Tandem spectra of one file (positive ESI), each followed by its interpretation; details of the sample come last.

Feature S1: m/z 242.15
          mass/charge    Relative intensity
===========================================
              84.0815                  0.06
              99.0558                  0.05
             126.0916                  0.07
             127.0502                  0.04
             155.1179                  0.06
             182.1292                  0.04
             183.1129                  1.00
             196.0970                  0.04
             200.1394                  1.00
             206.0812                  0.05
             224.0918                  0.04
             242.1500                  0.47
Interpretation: By mass alone: 84.0815 C5H10N+. No confident formula. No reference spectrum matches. Eluted at 234 s.

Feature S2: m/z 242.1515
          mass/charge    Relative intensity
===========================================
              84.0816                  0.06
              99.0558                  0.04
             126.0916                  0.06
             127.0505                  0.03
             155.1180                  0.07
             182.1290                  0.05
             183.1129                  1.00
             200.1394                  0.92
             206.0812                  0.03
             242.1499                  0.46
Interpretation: By mass alone: 84.0816 C5H10N+. No confident formula. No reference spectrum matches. Eluted at 235 s.

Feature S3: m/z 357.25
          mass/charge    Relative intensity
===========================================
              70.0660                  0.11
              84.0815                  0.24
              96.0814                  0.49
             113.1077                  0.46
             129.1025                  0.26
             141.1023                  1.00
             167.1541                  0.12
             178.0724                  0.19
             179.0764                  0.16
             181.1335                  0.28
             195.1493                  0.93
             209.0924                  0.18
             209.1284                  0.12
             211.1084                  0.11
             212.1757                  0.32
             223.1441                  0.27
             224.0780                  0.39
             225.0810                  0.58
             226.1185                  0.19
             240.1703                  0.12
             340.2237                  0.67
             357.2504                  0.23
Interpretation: By mass alone: 113.1077 C6H13N2+, 96.0814 C6H10N+, 84.0815 C5H10N+, 70.0660 C4H8N+. Possible markers: 84.0815 (lysine or pipecolate immonium). No confident formula. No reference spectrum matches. Eluted at 231 s.

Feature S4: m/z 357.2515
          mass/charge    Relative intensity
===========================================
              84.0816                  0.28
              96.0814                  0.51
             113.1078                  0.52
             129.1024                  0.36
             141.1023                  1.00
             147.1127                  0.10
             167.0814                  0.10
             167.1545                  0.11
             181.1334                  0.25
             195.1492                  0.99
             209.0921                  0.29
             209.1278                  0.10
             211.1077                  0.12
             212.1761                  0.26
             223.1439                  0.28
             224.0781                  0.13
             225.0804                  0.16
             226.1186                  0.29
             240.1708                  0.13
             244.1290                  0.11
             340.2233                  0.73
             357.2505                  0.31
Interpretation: By mass alone: 113.1078 C6H13N2+, 96.0814 C6H10N+, 84.0816 C5H10N+. Possible markers: 84.0816 (lysine or pipecolate immonium). No confident formula. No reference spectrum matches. Eluted at 233 s.

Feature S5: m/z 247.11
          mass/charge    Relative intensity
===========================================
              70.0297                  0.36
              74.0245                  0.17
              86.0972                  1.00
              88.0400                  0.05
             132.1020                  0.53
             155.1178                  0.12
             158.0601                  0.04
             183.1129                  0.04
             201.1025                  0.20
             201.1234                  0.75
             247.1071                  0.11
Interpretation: By mass alone: 88.0400 C3H6NO2+, 86.0972 C5H12N+, 74.0245 C2H4NO2+, 70.0297 C3H4NO+. Possible markers: 86.0972 (leucine or isoleucine immonium). No confident formula. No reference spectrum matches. Eluted at 232 s.

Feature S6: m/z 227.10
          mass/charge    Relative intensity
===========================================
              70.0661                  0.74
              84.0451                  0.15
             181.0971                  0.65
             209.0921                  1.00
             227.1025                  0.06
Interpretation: By mass alone: 84.0451 C4H6NO+, 70.0661 C4H8N+. Possible markers: 70.0661 (proline immonium). No confident formula. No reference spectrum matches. Eluted at 232 s.

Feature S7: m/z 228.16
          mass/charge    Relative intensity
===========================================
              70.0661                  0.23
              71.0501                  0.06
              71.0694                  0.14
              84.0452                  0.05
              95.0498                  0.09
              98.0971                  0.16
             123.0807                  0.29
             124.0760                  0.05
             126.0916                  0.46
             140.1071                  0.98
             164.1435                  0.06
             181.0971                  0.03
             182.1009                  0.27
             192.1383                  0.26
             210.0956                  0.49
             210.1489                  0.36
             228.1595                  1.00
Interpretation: By mass alone: 98.0971 C6H12N+, 84.0452 C4H6NO+, 70.0661 C4H8N+. Possible markers: 70.0661 (proline immonium). No confident formula. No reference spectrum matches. Eluted at 235 s.

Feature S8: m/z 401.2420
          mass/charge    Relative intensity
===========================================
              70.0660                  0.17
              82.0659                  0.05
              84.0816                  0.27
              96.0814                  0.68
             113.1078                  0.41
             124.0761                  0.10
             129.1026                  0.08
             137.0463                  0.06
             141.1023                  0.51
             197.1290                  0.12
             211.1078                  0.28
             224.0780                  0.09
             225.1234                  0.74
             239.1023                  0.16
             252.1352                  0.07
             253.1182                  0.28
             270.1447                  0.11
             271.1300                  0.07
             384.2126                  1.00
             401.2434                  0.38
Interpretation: By mass alone: 113.1078 C6H13N2+, 96.0814 C6H10N+, 84.0816 C5H10N+, 82.0659 C5H8N+, 70.0660 C4H8N+. Possible markers: 84.0816 (lysine or pipecolate immonium), 70.0660 (proline immonium). No confident formula. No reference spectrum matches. Eluted at 230 s.

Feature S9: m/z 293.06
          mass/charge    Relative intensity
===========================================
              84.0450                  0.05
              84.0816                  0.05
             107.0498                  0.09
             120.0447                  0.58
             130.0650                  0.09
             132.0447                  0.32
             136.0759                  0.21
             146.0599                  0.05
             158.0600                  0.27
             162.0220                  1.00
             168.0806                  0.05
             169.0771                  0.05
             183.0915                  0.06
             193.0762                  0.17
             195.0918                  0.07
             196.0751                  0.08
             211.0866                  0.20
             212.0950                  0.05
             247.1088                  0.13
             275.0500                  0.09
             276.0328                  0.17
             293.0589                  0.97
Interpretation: No confident formula. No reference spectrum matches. Eluted at 230 s.

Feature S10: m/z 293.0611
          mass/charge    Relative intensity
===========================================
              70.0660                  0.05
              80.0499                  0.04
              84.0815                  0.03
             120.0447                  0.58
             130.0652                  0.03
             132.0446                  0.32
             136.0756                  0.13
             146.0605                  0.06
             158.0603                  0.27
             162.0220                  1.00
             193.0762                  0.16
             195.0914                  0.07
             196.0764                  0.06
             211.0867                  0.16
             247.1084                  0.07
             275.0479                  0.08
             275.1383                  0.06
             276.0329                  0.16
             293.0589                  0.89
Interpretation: By mass alone: 70.0660 C4H8N+. No confident formula. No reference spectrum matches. Eluted at 231 s.

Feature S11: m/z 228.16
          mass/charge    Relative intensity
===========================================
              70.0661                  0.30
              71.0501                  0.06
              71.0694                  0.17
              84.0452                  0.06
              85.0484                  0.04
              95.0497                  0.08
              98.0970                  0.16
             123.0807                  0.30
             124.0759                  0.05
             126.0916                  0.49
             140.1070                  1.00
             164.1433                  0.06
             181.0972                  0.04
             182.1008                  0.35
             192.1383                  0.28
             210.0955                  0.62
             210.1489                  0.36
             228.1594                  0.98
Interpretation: By mass alone: 98.0970 C6H12N+, 84.0452 C4H6NO+, 70.0661 C4H8N+. Possible markers: 70.0661 (proline immonium). No confident formula. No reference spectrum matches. Eluted at 232 s.

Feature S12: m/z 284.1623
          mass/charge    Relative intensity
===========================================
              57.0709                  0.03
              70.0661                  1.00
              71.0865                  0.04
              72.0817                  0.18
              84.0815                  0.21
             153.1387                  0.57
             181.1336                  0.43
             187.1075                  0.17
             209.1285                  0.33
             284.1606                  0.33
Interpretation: By mass alone: 84.0815 C5H10N+, 72.0817 C4H10N+, 70.0661 C4H8N+. Possible markers: 84.0815 (lysine or pipecolate immonium), 70.0661 (proline immonium). No confident formula. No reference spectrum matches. Eluted at 235 s.

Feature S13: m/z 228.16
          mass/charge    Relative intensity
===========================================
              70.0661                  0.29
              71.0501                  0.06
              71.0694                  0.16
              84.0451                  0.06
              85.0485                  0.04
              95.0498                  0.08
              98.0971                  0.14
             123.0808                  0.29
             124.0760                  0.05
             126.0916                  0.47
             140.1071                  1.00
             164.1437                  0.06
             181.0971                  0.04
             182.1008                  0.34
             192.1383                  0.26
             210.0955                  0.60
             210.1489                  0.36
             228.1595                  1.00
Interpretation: By mass alone: 98.0971 C6H12N+, 84.0451 C4H6NO+, 70.0661 C4H8N+. Possible markers: 70.0661 (proline immonium). No confident formula. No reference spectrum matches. Eluted at 233 s.

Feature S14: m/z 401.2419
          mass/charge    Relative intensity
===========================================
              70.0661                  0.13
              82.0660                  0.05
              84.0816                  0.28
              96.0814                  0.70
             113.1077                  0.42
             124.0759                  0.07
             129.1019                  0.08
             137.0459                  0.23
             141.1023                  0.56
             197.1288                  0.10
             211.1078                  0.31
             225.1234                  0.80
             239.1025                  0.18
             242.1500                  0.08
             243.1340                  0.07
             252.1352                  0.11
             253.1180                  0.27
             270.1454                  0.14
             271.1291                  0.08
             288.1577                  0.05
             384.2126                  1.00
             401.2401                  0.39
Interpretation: By mass alone: 113.1077 C6H13N2+, 96.0814 C6H10N+, 84.0816 C5H10N+, 82.0660 C5H8N+, 70.0661 C4H8N+. Possible markers: 84.0816 (lysine or pipecolate immonium). No confident formula. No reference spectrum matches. Eluted at 235 s.

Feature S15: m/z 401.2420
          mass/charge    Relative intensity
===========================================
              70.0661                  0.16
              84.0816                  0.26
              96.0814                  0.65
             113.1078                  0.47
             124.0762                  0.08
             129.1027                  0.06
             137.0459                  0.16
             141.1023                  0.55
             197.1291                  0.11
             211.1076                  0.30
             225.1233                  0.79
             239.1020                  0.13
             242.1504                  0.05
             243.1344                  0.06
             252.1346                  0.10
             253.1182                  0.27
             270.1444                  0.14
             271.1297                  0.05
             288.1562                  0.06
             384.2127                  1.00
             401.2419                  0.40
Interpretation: By mass alone: 113.1078 C6H13N2+, 96.0814 C6H10N+, 84.0816 C5H10N+, 70.0661 C4H8N+. Possible markers: 84.0816 (lysine or pipecolate immonium), 70.0661 (proline immonium). No confident formula. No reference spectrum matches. Eluted at 232 s.

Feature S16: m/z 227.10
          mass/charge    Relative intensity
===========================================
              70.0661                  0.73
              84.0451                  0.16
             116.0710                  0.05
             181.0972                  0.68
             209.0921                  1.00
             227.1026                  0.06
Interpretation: By mass alone: 84.0451 C4H6NO+, 70.0661 C4H8N+. Possible markers: 84.0451 (glutamate or glutamine fragment), 70.0661 (proline immonium). No confident formula. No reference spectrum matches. Eluted at 234 s.

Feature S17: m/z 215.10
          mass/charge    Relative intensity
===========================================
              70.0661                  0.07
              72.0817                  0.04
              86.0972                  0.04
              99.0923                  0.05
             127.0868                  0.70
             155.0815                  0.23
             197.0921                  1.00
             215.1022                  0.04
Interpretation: By mass alone: 70.0661 C4H8N+. No confident formula. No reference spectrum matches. Eluted at 232 s.

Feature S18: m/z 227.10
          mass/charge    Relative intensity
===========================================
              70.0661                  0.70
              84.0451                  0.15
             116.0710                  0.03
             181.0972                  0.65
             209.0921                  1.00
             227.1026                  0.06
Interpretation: By mass alone: 84.0451 C4H6NO+, 70.0661 C4H8N+. Possible markers: 70.0661 (proline immonium). No confident formula. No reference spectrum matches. Eluted at 233 s.

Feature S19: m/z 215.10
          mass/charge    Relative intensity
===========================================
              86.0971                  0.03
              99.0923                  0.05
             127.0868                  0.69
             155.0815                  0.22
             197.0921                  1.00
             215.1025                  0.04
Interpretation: By mass alone: 99.0923 C5H11N2+. No confident formula. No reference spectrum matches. Eluted at 231 s.

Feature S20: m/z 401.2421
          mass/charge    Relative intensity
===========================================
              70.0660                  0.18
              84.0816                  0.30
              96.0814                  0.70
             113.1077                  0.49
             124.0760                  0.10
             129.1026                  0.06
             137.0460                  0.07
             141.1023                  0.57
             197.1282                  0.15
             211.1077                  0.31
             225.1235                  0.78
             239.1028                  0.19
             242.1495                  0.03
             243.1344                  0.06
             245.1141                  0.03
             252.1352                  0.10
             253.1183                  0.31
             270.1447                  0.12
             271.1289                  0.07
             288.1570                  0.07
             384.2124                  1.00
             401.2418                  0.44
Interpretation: By mass alone: 113.1077 C6H13N2+, 96.0814 C6H10N+, 84.0816 C5H10N+, 70.0660 C4H8N+. Possible markers: 84.0816 (lysine or pipecolate immonium), 70.0660 (proline immonium). No confident formula. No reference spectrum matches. Eluted at 231 s.

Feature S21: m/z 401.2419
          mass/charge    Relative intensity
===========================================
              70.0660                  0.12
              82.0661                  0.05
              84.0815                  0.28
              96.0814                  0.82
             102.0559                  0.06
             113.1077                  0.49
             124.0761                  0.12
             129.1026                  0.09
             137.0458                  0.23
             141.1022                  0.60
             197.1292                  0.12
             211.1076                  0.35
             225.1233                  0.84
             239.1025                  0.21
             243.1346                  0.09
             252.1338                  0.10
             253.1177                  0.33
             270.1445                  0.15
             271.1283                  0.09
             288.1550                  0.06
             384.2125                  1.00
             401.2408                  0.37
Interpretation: By mass alone: 113.1077 C6H13N2+, 102.0559 C4H8NO2+, 96.0814 C6H10N+, 84.0815 C5H10N+, 82.0661 C5H8N+, 70.0660 C4H8N+. Possible markers: 84.0815 (lysine or pipecolate immonium). No confident formula. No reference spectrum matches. Eluted at 234 s.

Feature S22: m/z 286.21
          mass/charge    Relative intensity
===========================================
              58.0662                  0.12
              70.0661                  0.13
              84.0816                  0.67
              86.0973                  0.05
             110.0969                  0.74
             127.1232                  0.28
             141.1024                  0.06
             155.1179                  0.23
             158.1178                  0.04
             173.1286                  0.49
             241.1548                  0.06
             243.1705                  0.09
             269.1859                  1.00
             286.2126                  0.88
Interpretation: By mass alone: 127.1232 C7H15N2+, 84.0816 C5H10N+, 70.0661 C4H8N+, 58.0662 C3H8N+. Possible markers: 84.0816 (lysine or pipecolate immonium). No confident formula. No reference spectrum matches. Eluted at 235 s.

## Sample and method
Organism or sample type: Streptomyces coelicolor
Instrument: Diones UltiMate 3000
Study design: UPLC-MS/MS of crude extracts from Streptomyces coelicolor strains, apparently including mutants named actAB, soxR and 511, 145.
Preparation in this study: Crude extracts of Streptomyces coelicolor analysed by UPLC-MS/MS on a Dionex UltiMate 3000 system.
Title: Streptomyces data August 2019
